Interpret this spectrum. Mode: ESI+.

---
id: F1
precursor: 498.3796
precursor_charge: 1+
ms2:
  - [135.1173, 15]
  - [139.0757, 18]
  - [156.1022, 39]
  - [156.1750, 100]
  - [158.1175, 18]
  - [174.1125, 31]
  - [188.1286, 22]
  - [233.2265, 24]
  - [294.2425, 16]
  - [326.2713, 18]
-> C28H52NO6+; most likely C28H51NO6 as [M+H]+. No structure assigned. Retention 10.8 min.
Peaks:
135.1173 = C10H15+
139.0757 = C8H11O2+
156.1022 = C8H14NO2+
156.1750 = C10H22N+
158.1175 = C8H16NO2+
174.1125 = C8H16NO3+
188.1286 = C9H18NO3+
233.2265 = C17H29+
294.2425 = C18H32NO2+

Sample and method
Source given for the study: environmental samples
Mass spectrometer: Q Exactive
Run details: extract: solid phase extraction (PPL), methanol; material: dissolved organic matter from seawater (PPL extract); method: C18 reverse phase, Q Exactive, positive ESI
Project: Lab ETNP 2017 and 2018
Accession: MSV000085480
